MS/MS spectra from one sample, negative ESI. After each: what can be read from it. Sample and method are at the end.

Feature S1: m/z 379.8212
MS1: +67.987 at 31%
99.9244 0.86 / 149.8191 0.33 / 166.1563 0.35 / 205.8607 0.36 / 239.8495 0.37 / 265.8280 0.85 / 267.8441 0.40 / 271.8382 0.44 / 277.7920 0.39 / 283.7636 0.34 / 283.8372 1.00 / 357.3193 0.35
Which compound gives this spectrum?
Likely inorganic or metal-containing ion. tR 105 s. Collision energy 40.

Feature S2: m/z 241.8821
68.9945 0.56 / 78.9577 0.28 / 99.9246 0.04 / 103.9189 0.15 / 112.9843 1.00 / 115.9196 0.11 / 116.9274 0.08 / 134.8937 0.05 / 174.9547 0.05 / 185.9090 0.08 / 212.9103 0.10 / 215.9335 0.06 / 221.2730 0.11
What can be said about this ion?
Likely inorganic or metal-containing ion. The spectrum may be mixed. tR 105 s. Collision energy 40.

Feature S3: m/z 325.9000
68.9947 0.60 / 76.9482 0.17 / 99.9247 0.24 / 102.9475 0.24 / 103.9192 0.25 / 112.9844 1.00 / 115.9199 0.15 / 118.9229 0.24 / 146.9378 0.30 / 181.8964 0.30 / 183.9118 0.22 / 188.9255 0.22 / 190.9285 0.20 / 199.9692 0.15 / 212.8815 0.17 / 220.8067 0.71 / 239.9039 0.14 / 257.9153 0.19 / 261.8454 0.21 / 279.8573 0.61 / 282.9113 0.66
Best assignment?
Likely inorganic or metal-containing ion. tR 107 s. Collision energy 40.

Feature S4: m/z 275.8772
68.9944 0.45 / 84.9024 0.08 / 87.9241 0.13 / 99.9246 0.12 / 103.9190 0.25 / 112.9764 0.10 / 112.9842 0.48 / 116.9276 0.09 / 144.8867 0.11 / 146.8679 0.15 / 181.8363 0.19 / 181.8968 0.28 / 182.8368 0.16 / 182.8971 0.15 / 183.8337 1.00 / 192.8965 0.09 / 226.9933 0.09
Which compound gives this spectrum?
Likely inorganic or metal-containing ion. The spectrum may be mixed. tR 105 s. Collision energy 40.

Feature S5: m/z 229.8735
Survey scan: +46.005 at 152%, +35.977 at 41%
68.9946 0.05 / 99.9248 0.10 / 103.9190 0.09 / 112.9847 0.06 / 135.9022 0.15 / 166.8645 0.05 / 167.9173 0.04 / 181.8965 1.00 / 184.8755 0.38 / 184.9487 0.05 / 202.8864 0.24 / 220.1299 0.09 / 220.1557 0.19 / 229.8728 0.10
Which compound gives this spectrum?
Likely inorganic or metal-containing ion. tR 108 s. Collision energy 40.

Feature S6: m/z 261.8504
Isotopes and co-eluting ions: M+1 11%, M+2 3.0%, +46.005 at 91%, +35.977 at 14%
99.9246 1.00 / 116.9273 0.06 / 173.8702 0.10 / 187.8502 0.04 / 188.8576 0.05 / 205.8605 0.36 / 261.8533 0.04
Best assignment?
Likely inorganic or metal-containing ion. tR 106 s. Collision energy 40.

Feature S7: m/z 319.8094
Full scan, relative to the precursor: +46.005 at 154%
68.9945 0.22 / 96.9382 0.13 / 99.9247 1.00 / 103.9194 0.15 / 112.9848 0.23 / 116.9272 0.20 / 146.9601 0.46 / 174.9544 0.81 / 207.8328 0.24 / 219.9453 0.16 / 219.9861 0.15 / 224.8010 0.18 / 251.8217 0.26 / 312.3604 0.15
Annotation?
Likely inorganic or metal-containing ion. tR 105 s. Collision energy 40.

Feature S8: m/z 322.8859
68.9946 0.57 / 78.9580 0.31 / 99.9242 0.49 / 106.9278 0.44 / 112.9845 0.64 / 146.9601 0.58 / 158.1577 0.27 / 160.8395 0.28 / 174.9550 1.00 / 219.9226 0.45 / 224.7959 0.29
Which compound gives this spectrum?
Likely inorganic or metal-containing ion. The spectrum may be mixed. tR 109 s. Collision energy 40.

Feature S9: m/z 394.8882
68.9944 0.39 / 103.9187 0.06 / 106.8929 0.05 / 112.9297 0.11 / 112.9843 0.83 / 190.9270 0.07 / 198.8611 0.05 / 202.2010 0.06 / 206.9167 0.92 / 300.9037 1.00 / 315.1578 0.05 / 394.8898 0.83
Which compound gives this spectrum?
Likely inorganic or metal-containing ion. tR 105 s. Collision energy 40.

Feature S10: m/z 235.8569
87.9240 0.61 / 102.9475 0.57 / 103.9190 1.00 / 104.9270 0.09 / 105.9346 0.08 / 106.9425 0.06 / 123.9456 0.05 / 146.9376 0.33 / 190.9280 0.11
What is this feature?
Likely inorganic or metal-containing ion. The spectrum may be mixed. tR 105 s. Collision energy 40.

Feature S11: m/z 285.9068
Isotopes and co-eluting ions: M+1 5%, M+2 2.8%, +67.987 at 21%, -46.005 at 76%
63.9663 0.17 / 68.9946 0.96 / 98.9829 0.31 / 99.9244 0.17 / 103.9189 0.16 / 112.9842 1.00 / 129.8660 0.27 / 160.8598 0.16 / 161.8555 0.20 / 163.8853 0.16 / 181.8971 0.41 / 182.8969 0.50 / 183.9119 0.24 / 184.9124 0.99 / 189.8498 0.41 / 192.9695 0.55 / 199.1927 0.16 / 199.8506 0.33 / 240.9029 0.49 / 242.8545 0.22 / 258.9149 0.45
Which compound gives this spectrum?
Likely inorganic or metal-containing ion. tR 107 s. Collision energy 40.

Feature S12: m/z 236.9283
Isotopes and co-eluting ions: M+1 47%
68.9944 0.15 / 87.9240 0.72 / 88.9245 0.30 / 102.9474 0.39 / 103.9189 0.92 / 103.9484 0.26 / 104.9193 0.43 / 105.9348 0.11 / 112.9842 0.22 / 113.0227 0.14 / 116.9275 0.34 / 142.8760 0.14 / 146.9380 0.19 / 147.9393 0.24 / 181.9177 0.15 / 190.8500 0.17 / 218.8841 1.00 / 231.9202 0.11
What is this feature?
Likely inorganic or metal-containing ion. tR 107 s. Collision energy 40.

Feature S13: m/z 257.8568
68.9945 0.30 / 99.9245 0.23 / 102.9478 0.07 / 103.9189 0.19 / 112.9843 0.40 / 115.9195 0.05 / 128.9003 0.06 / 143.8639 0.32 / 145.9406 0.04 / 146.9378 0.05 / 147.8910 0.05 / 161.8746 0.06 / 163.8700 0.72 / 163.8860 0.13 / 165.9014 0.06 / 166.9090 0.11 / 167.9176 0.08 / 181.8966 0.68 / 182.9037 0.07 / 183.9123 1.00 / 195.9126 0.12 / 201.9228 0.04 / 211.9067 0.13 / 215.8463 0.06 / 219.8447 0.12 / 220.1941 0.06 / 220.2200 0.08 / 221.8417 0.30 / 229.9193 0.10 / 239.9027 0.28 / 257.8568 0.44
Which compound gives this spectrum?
Likely inorganic or metal-containing ion. The spectrum may be mixed. tR 109 s. Collision energy 40.

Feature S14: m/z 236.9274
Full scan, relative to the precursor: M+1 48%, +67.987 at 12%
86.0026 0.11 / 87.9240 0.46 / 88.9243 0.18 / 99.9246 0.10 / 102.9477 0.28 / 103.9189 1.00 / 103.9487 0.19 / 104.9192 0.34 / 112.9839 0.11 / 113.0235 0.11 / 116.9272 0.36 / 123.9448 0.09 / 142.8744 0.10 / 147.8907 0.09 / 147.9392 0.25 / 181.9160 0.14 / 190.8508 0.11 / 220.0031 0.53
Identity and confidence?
Likely inorganic or metal-containing ion. tR 108 s. Collision energy 40.

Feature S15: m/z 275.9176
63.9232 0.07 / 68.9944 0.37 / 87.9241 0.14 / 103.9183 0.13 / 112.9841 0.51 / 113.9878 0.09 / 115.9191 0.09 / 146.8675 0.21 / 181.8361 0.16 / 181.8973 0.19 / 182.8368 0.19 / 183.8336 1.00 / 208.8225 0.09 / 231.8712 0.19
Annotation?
Likely inorganic or metal-containing ion. The spectrum may be mixed. tR 109 s. Collision energy 40.

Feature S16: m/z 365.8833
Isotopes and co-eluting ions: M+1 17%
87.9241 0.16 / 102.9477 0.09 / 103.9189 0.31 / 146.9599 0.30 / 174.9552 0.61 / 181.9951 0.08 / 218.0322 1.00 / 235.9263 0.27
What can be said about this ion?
Likely inorganic or metal-containing ion. tR 109 s. Collision energy 40.

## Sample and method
Organism or sample type: Edwardsiella tarda
Acquired on: Agilent 6470A
Preparation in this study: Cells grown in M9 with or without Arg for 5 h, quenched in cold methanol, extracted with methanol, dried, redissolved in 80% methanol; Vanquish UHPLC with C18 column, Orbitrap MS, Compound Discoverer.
Sample metadata: strain: ATCC 15947; medium: M9 minimal medium; treatment: exogenous L-arginine; time: 5 h; material: Bacterial cells
Title: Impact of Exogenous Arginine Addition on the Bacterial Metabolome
